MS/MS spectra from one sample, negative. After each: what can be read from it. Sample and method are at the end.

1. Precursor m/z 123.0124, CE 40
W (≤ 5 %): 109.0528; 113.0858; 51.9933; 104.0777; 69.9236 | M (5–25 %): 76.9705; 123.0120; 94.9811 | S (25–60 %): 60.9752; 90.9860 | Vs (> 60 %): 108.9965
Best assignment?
Losses from the precursor: CH4O to 90.9860, C2H6O to 76.9705. Ion formula probably C3H7O3S-. Estimated probability 0.63. RT 16.6 min.

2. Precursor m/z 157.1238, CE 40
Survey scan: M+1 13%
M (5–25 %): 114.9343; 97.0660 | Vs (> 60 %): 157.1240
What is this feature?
Likely formula C9H18O2 ([M-H]-, ion C9H17O2-). RT 16.6 min.

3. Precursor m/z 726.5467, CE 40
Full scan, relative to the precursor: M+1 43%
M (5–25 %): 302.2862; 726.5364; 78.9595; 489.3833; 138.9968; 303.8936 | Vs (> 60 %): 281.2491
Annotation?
A weak lead: PE O-36:3, C41H78NO7P, [M-H]-. Estimated probability 0.53. RT 16.6 min.

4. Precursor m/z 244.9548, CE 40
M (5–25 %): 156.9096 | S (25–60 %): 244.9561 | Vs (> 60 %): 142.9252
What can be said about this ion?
Likely inorganic or metal-containing ion. This scan alone may not settle the call. Estimated probability 0.78. RT 16.6 min.

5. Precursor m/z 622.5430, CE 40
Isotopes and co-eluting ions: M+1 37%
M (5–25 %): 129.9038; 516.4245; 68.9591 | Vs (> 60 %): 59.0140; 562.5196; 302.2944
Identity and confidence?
Ion formula probably C38H72NO5-. This scan alone may not settle the call. RT 16.5 min.

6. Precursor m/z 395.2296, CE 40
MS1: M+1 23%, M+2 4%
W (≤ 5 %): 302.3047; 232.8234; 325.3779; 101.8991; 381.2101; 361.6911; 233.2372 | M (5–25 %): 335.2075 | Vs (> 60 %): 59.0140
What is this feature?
Tentative formulas, best first: C18H35O9- (37% of fragment height). RT 16.5 min.

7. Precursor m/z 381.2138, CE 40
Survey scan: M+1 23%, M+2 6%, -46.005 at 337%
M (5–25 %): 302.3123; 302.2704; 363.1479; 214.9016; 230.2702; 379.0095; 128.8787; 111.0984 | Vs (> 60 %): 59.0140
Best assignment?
Tentative formulas, best first: C17H33O9- (27% of fragment height). RT 16.6 min.

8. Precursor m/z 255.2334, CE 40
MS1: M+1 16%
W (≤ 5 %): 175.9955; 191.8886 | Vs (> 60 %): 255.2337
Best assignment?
Ion formula probably C16H31O2-. This scan alone may not settle the call. RT 16.5 min.

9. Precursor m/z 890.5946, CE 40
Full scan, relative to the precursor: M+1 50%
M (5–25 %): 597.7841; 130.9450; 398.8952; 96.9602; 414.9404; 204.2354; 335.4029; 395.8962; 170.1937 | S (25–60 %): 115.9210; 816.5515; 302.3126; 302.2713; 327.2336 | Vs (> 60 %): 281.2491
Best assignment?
Ion formula probably C50H85NO10P-. RT 16.6 min.

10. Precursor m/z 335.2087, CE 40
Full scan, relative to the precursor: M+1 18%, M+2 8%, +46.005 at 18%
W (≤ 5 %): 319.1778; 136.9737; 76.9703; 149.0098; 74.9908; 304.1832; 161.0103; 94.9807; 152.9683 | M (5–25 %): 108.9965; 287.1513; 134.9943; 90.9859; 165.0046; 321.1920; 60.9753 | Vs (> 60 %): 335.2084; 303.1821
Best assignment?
Losses from the precursor: CH4O to 303.1821. Tentative formulas, best first: C16H31O7- (51% of fragment height). Top candidate: [M-H]- of C16H32O7. RT 16.5 min.

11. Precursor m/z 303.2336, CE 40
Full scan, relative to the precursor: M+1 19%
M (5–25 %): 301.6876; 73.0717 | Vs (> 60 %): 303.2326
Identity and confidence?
Ion formula C20H31O2-; adduct and structure open. This scan alone may not settle the call. RT 16.6 min.

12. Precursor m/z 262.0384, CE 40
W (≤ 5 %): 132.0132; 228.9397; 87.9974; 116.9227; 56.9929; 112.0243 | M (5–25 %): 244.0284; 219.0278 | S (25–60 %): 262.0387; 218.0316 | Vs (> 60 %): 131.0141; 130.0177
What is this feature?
Likely metal adduct ion. Estimated probability 0.60. RT 16.6 min.

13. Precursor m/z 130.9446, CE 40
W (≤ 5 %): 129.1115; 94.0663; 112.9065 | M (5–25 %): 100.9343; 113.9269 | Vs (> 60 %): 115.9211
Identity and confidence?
Likely inorganic or metal-containing ion. Estimated probability 0.80. RT 16.6 min.

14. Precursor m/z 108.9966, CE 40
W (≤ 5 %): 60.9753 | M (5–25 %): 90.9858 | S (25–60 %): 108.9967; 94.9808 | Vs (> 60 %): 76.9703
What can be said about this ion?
Losses from the precursor: CH4O to 76.9703. Likely formula C2H6O3S ([M-H]-, ion C2H5O3S-). This scan alone may not settle the call. Estimated probability 0.81. RT 16.6 min.
Candidates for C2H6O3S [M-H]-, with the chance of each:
- C=S(=O)(O)OC: 0.18
- Methyl methanesulfonate, COS(C)(=O)=O: 0.04
- none of these: 0.78

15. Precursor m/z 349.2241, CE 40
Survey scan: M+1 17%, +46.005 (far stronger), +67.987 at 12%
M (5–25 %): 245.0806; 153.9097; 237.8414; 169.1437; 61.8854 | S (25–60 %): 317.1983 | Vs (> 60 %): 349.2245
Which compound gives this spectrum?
Losses from the precursor: CH4O to 317.1983. Ion formula probably C17H33O7-. RT 16.5 min.

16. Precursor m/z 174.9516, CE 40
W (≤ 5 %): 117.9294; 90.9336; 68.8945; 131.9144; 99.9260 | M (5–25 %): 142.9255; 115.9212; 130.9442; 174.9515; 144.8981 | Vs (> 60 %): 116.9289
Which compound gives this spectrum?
Likely inorganic or metal-containing ion. Estimated probability 0.80. The spectrum may be mixed. RT 16.6 min.

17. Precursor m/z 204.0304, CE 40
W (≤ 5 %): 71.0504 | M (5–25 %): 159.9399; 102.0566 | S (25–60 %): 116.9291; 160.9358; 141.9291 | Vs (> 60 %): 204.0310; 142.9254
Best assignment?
Likely inorganic or metal-containing ion. Estimated probability 0.80. The spectrum may be mixed. RT 16.6 min.

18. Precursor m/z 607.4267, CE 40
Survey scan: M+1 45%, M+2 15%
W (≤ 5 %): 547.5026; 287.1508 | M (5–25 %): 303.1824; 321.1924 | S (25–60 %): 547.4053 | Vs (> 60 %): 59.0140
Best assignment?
Losses from the precursor: C2H4O2 to 547.4053. Tentative formulas, best first: C32H63O8S- (78% of fragment height). RT 16.6 min.

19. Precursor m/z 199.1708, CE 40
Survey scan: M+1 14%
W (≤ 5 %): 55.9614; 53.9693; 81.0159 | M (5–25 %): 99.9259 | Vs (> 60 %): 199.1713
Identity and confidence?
Ion formula probably C12H23O2-. RT 16.6 min.

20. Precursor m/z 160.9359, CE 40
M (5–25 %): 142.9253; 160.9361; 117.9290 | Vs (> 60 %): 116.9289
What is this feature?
Likely inorganic or metal-containing ion. Estimated probability 0.80. RT 16.5 min.

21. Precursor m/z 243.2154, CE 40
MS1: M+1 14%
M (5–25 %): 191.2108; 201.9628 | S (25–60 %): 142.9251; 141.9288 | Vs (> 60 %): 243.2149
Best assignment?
Ion formula probably C15H29O2-. The selected precursor is its M+2 isotope peak. RT 16.6 min.

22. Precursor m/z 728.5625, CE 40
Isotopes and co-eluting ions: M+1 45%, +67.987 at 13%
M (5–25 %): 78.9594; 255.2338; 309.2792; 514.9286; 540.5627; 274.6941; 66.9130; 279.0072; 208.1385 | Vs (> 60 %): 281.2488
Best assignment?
Likely formula C41H80NO7P ([M-H]-, ion C41H79NO7P-). Estimated probability 0.90. RT 16.5 min.

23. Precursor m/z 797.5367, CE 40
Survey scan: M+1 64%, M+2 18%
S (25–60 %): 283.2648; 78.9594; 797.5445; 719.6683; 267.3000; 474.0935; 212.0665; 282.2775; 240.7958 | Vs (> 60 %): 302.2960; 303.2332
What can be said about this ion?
Ion formula probably C44H78O10P-. RT 16.6 min.

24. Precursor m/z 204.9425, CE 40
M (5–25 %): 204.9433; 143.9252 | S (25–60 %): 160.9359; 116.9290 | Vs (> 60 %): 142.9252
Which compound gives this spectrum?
Likely inorganic or metal-containing ion. Estimated probability 0.80. The spectrum may be mixed. RT 16.5 min.

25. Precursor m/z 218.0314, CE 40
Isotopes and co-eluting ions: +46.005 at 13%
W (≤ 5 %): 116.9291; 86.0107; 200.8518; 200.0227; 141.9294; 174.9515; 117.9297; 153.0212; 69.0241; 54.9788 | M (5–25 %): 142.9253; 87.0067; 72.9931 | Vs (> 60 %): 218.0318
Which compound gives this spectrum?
Likely inorganic or metal-containing ion. This scan alone may not settle the call. Estimated probability 0.78. RT 16.5 min.

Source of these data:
Source: Mus musculus
MS platform: Thermo Q Exactive HF hybrid Orbitrap
Genotype: wild type
Material: anterior cingulate cortex
Strain: C57 (wild-type control for Shank3b)
Sample: treatment: WT; chromatography: Reversed phase; Thermo Hypersil GOLD aQ (100 x 2.1mm,1.9um)
Title: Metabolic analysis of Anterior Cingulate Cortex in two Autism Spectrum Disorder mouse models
